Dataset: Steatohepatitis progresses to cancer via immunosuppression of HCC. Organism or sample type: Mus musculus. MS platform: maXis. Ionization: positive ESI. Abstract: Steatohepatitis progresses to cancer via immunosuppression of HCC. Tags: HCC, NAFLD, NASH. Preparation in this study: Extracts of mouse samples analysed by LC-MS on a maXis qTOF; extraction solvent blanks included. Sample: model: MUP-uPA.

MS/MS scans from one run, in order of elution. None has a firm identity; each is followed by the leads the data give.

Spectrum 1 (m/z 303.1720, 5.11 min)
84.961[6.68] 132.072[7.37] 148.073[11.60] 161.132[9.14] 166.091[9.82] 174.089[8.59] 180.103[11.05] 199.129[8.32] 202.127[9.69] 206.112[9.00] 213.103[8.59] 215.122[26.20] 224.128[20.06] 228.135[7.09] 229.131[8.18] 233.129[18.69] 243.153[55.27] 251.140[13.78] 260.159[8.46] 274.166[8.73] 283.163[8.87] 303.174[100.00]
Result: C17H23N2O3+; most likely C17H22N2O3 as [M+H]+. No structure assigned. A better scan would help confirm this. Estimated probability 0.74.
Assigned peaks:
161.132 C12H17+
180.103 C10H14NO2+
213.103 C13H13N2O+
224.128 C12H18NO3+
229.131 C14H17N2O+
233.129 C13H17N2O2+
243.153 C15H19N2O+
251.140 C13H19N2O3+
303.174 precursor

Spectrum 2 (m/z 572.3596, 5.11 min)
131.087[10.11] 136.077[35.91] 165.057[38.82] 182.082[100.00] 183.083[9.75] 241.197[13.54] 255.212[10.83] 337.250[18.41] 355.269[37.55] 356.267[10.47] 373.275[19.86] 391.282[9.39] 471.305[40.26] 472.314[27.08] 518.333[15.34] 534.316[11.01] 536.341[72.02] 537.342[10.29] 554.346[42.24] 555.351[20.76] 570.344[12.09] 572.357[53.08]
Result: Likely Tyr-CA, CC(CCC(=O)NC(Cc1ccc(O)cc1)C(=O)O)C1CCC2C3C(O)CC4CC(O)CCC4(C)C3CC(O)C12C or a close isomer (C33H49NO7, [M+H]+). Estimated probability 0.76.
Assigned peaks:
131.087 C10H11+
136.077 C8H10NO+
165.057 C9H9O3+
182.082 C9H12NO3+
241.197 C18H25+
255.212 C19H27+
337.250 C24H33O+
373.275 C24H37O3+
391.282 C24H39O4+
518.333 C33H44NO4+
536.341 C33H46NO5+
554.346 C33H48NO6+
572.357 precursor

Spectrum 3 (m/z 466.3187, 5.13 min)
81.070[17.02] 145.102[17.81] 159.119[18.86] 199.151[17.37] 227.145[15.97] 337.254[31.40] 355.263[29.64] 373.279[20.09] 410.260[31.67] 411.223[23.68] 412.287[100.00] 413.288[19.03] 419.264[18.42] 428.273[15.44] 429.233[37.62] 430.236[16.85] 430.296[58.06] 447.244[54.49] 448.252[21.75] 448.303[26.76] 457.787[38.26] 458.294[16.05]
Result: [M+H]+ of C26H43NO6; a weak lead is glycocholic acid, CC(CCC(=O)NCC(=O)O)C1CCC2C3C(O)CC4CC(O)CCC4(C)C3CC(O)C12C or something close to it. Likely class: Steroids and steroid derivatives. Estimated probability 0.56.
Assigned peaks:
81.070 C6H9+
145.102 C11H13+
199.151 C15H19+
227.145 C16H19O+
337.254 C24H33O+
355.263 C24H35O2+
373.279 C24H37O3+
412.287 C26H38NO3+
430.296 C26H40NO4+
448.303 C26H42NO5+
Structure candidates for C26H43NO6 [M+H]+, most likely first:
glycocholic acid, CC(CCC(=O)NCC(=O)O)C1CCC2C3C(O)CC4CC(O)CCC4(C)C3CC(O)C12C: 0.09
glycohyocholic acid, CC(CCC(=O)NCC(=O)O)C1CCC2C3C(O)C(O)C4CC(O)CCC4(C)C3CCC12C: 0.07
CC(CCC(=O)NCC(=O)O)C1CCC2C3CC(O)C4C(O)CCCC4(C)C3CC(O)C12C: 0.06
CC(CCC(=O)O)C1CCC2C3C(O)CC4CC(OC(=O)CN)CCC4(C)C3CC(O)C12C: 0.04
CC(CCC(=O)NCC(=O)O)C1CCC2C3(O)CCC4CC(O)CCC4(C)C3CC(O)C12C: 0.04
something else: 0.70

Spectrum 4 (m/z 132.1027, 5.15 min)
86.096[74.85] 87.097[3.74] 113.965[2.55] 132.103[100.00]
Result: [M+H]+ of C6H13NO2; a weak lead is Leucine, CC(C)CC(N)C(=O)O or something close to it. Likely class: Carboxylic acids and derivatives. Estimated probability 0.61.
Assigned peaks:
86.096 C5H12N+
132.103 precursor
Structure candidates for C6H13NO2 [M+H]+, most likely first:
Leucine, CC(C)CC(N)C(=O)O: 0.61
Isoleucine, CCC(C)C(N)C(=O)O: 0.07
something else: 0.32

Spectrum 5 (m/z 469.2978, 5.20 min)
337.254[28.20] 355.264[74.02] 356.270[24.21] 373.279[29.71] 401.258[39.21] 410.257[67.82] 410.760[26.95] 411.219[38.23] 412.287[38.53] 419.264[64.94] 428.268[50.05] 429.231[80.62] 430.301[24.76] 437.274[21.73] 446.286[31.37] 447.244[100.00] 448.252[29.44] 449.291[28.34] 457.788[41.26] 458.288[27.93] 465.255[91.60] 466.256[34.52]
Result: Losses from the precursor: HF to 449.291, CH4O to 437.274, C5H8O4 to 337.254. No formula scored well. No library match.

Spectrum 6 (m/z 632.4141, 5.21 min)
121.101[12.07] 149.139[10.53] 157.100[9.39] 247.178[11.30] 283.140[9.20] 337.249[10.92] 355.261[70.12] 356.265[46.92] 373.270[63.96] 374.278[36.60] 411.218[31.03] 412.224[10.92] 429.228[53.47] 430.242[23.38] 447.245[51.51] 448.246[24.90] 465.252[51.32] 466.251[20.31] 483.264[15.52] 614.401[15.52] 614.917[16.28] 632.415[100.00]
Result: Best ion formula, uncertain: C36H58NO8+. A better scan would help confirm this. Estimated probability 0.63.
Assigned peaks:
121.101 C9H13+
157.100 C12H13+
283.140 C11H23O8+
355.261 C24H35O2+
429.228 C25H33O6+
430.242 C21H36NO8+
465.252 C25H37O8+
614.401 C36H56NO7+
632.415 precursor

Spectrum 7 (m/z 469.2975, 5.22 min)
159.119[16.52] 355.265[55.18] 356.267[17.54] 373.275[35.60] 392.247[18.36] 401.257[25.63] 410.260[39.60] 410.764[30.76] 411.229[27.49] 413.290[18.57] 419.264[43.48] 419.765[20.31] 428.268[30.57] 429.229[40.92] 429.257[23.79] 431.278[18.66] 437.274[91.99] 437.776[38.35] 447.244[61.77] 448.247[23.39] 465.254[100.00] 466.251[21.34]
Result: Losses from the precursor: CH4O to 437.274. No formula scored well. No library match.

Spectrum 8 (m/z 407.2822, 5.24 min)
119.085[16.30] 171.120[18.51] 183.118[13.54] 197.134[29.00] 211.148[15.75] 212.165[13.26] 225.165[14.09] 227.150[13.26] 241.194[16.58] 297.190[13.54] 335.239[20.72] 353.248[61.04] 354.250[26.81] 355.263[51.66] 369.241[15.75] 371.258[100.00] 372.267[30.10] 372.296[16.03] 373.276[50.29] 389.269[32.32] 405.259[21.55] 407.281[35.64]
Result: C24H39O5+; most likely C24H38O5 as [M+H]+. No structure assigned. Estimated probability 0.86.
Assigned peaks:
119.085 C9H11+
183.118 C14H15+
197.134 C15H17+
211.148 C16H19+
241.194 C18H25+
335.239 C24H31O+
353.248 C24H33O2+
371.258 C24H35O3+
389.269 C24H37O4+
407.281 precursor
Structure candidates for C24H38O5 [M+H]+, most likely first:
3-Dehydrocholic acid, CC(CCC(=O)O)C1CCC2C3C(O)CC4CC(=O)CCC4(C)C3CC(O)C12C: 0.30
CC(CCC(=O)O)C1CCC2C3C(=O)C(O)C4CC(O)CCC4(C)C3CCC12C: 0.03
3alpha,12beta-Dihydroxy-11-oxo-5beta-cholan-24-oic Acid, CC(CCC(=O)O)C1CCC2C3CCC4CC(O)CCC4(C)C3C(=O)C(O)C12C: 0.03
something else: 0.64

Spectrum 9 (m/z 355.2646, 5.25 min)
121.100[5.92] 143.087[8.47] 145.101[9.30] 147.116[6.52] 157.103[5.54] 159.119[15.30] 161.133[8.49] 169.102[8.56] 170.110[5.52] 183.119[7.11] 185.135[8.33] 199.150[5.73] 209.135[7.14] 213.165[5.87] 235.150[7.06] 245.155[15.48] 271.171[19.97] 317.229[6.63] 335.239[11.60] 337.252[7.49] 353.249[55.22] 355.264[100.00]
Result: Composition C24H35O2+; not identified further. Likely class: Steroids and steroid derivatives. Estimated probability 0.95.
Assigned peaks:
121.100 C9H13+
143.087 C11H11+
145.101 C11H13+
147.116 C11H15+
157.103 C12H13+
159.119 C12H15+
161.133 C12H17+
169.102 C13H13+
183.119 C14H15+
185.135 C14H17+
199.150 C15H19+
209.135 C16H17+
213.165 C16H21+
245.155 C16H21O2+
271.171 C18H23O2+
337.252 C24H33O+
355.264 precursor

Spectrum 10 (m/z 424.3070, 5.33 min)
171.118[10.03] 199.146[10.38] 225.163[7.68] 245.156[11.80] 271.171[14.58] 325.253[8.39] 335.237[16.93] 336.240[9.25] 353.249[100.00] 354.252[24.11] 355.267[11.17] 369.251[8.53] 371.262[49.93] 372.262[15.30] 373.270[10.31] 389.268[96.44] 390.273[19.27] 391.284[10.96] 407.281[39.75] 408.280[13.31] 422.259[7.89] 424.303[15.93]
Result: Likely 3-alpha-7-beta-12-keto, CC(CCC(=O)O)C1CCC2C3C(O)CC4CC(O)CCC4(C)C3CC(=O)C12C or a close isomer (C24H38O5, [M+NH4]+). Likely class: Steroids and steroid derivatives. Estimated probability 0.87.
Assigned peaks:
171.118 C13H15+
225.163 C17H21+
325.253 C23H33O+
335.237 C24H31O+
353.249 C24H33O2+
371.262 C24H35O3+
389.268 C24H37O4+
407.281 C24H39O5+
408.280 C23H38NO5+
424.303 precursor
Structure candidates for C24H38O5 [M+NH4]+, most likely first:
3-alpha-7-beta-12-keto, CC(CCC(=O)O)C1CCC2C3C(O)CC4CC(O)CCC4(C)C3CC(=O)C12C: 0.48
3alpha,12beta-Dihydroxy-11-oxo-5beta-cholan-24-oic Acid, CC(CCC(=O)O)C1CCC2C3CCC4CC(O)CCC4(C)C3C(=O)C(O)C12C: 0.03
something else: 0.49

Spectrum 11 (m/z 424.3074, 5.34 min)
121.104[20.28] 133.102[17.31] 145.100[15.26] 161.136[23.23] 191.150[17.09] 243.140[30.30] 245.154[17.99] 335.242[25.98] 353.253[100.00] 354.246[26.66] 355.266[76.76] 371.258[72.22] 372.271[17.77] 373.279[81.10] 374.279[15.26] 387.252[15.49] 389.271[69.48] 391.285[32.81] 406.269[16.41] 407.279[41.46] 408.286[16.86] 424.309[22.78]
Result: Best ion formula, uncertain: C24H42NO5+. Likely class: Steroids and steroid derivatives. Estimated probability 0.84.
Assigned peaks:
133.102 C10H13+
145.100 C11H13+
335.242 C24H31O+
354.246 C23H32NO2+
371.258 C24H35O3+
372.271 C20H38NO5+
389.271 C24H37O4+
407.279 C24H39O5+
424.309 precursor

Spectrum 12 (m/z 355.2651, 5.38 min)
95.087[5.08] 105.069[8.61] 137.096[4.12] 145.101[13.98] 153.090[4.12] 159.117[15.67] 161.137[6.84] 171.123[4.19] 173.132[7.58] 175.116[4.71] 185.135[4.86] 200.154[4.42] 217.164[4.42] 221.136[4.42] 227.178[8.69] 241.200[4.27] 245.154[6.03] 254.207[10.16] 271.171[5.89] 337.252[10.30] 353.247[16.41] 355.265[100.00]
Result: Best ion formula, uncertain: C24H35O2+. Possibly formed in the source. Estimated probability 0.89.
Assigned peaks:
95.087 C7H11+
105.069 C8H9+
137.096 C9H13O+
145.101 C11H13+
153.090 C9H13O2+
159.117 C12H15+
173.132 C13H17+
227.178 C17H23+
245.154 C16H21O2+
271.171 C18H23O2+
337.252 C24H33O+
355.265 precursor

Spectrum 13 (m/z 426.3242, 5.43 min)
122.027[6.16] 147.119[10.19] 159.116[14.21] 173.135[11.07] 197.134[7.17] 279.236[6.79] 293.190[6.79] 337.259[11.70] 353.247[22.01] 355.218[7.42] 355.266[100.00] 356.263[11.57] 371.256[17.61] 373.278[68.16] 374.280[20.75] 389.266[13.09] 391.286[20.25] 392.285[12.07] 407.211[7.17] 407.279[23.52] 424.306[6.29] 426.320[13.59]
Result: Likely cholic acid, CC(CCC(=O)O)C1CCC2C3C(O)CC4CC(O)CCC4(C)C3CC(O)C12C or a close isomer (C24H40O5, [M+NH4]+). Likely class: Steroids and steroid derivatives. Estimated probability 0.77.
Assigned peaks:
147.119 C11H15+
159.116 C12H15+
173.135 C13H17+
197.134 C15H17+
355.266 C24H35O2+
356.263 C23H34NO2+
373.278 C24H37O3+
391.286 C24H39O4+
392.285 C23H38NO4+
426.320 precursor
Structure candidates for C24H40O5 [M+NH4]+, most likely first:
cholic acid, CC(CCC(=O)O)C1CCC2C3C(O)CC4CC(O)CCC4(C)C3CC(O)C12C: 0.11
avicholic acid, CC(CCC(=O)O)C1C(O)CC2C3C(O)CC4CC(O)CCC4(C)C3CCC21C: 0.10
1,3,12-Trihydroxycholan-24-oic acid, CC(CCC(=O)O)C1CCC2C3CCC4CC(O)CC(O)C4(C)C3CC(O)C12C: 0.10
CC(CCC(=O)O)C1CCC2C3C(O)CC4CC(O)CCC4(C)C3C(O)CC12C: 0.08
3a,4b,12a-Trihydroxy-5b-cholanoic acid, CC(CCC(=O)O)C1CCC2C3CCC4C(O)C(O)CCC4(C)C3CC(O)C12C: 0.06
something else: 0.55

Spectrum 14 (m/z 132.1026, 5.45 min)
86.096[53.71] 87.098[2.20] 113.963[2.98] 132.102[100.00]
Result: [M+H]+ of C6H13NO2; a weak lead is Leucine, CC(C)CC(N)C(=O)O or something close to it. Likely class: Carboxylic acids and derivatives. Estimated probability 0.61.
Assigned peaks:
86.096 C5H12N+
132.102 precursor
Structure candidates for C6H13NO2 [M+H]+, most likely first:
Leucine, CC(C)CC(N)C(=O)O: 0.61
Isoleucine, CCC(C)C(N)C(=O)O: 0.07
something else: 0.32

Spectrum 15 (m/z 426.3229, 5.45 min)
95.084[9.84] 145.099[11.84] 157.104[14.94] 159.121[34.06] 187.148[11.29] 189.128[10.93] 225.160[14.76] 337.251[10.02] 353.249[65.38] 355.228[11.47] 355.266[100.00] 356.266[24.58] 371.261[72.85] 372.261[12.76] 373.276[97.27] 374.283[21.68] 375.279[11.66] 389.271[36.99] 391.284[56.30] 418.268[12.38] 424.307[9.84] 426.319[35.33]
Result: [M+NH4]+ of C24H40O5; a weak lead is cholic acid, CC(CCC(=O)O)C1CCC2C3C(O)CC4CC(O)CCC4(C)C3CC(O)C12C or something close to it.

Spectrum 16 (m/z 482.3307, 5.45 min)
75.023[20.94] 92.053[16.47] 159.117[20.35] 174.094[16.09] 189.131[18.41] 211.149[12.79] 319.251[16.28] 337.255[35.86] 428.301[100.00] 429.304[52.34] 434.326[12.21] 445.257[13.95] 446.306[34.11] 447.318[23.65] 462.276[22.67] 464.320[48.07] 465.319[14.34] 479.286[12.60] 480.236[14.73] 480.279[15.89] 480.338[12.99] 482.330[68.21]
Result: [M+H]+ of C27H47NO4S; a weak lead is CSCCNC(=O)CCC(C)C1CCC2C3C(O)CC4CC(O)CCC4(C)C3CC(O)C12C or something close to it. Likely class: Steroids and steroid derivatives. A better scan would help confirm this. Estimated probability 0.52.
Assigned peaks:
92.053 C3H10NS+
159.117 C12H15+
174.094 C8H16NOS+
189.131 C10H21OS+
211.149 C16H19+
428.301 C27H42NOS+
429.304 C24H45O4S+
434.326 C26H44NO4+
446.306 C27H44NO2S+
464.320 C27H46NO3S+
482.330 precursor
Structure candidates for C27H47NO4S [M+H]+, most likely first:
CSCCNC(=O)CCC(C)C1CCC2C3C(O)CC4CC(O)CCC4(C)C3CC(O)C12C: 0.37
CSCCNC(=O)CCC(C)C1CCC2C3C(O)C(O)C4CC(O)CCC4(C)C3CCC12C: 0.11
something else: 0.52

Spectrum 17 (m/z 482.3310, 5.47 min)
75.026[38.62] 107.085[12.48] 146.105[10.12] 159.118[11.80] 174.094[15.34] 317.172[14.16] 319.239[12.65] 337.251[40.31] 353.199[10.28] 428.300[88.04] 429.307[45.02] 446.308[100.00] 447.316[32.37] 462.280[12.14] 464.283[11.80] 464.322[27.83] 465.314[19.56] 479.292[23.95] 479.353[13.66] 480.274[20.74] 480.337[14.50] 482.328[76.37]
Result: [M+H]+ of C27H47NO4S; a weak lead is CSCCNC(=O)CCC(C)C1CCC2C3C(O)CC4CC(O)CCC4(C)C3CC(O)C12C or something close to it. Likely class: Steroids and steroid derivatives. A better scan would help confirm this. Estimated probability 0.52.
Assigned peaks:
75.026 C3H7S+
107.085 C8H11+
159.118 C12H15+
174.094 C8H16NOS+
337.251 C24H33O+
428.300 C27H42NOS+
446.308 C27H44NO2S+
464.322 C27H46NO3S+
482.328 precursor
Structure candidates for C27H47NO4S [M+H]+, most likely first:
CSCCNC(=O)CCC(C)C1CCC2C3C(O)CC4CC(O)CCC4(C)C3CC(O)C12C: 0.37
CSCCNC(=O)CCC(C)C1CCC2C3C(O)C(O)C4CC(O)CCC4(C)C3CCC12C: 0.11
something else: 0.52

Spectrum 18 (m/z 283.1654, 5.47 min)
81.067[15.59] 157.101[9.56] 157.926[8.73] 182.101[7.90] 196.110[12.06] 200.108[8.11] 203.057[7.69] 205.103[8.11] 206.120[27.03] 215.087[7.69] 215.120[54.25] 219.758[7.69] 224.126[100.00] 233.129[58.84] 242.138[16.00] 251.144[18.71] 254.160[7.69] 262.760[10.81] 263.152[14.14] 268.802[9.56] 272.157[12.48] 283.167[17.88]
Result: Candidate ion formulas, none certain: C14H23N2O4+ (56% of fragment height). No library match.

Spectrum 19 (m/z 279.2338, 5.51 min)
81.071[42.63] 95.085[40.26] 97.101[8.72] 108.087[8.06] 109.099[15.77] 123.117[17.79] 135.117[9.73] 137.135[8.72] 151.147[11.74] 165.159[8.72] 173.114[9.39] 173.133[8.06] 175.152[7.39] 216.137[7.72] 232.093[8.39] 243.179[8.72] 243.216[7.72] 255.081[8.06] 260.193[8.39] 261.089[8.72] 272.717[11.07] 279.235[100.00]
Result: Tentatively the lipid FA 18:3 (C18H30O2, [M+H]+).

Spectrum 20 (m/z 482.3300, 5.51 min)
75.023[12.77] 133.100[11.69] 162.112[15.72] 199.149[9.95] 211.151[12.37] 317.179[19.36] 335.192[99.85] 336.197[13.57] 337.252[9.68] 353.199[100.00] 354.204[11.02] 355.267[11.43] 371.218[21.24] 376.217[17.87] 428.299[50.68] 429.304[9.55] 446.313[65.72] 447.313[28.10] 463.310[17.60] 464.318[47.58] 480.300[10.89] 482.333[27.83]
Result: Composition C27H48NO4S+; not identified further. Likely class: Steroids and steroid derivatives. A better scan would help confirm this. Estimated probability 0.97.
Assigned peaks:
133.100 C10H13+
162.112 C7H16NO3+
199.149 C15H19+
317.179 C16H29O4S+
337.252 C24H33O+
428.299 C27H42NOS+
446.313 C27H44NO2S+
464.318 C27H46NO3S+
482.333 precursor

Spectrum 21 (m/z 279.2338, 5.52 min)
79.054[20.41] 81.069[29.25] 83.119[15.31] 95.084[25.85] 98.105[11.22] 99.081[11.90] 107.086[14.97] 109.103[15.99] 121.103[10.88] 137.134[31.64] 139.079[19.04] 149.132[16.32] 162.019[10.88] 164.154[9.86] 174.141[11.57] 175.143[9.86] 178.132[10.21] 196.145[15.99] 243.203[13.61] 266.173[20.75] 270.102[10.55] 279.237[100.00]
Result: By mass alone: 137.134 C10H17+, 121.103 C9H13+, 109.103 C8H13+. No formula scored well. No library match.

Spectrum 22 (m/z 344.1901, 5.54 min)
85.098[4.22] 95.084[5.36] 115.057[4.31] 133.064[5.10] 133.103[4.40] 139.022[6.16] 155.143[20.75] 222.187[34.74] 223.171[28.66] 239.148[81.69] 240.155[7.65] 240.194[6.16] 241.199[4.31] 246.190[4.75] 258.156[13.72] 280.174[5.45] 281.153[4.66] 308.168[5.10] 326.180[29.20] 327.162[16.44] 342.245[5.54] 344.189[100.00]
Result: C17H30NO4S+; most likely C17H29NO4S as [M+H]+. No structure assigned. Estimated probability 0.77.
Assigned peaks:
115.057 C6H11S+
133.064 C9H9O+
139.022 C7H7OS+
155.143 C10H19O+
222.187 C14H24NO+
223.171 C14H23O2+
239.148 C14H23OS+
240.194 C14H26NO2+
241.199 C15H29S+
246.190 C13H28NOS+
258.156 C13H24NO2S+
280.174 C16H26NOS+
308.168 C17H26NO2S+
326.180 C17H28NO3S+
327.162 C17H27O4S+
344.189 precursor
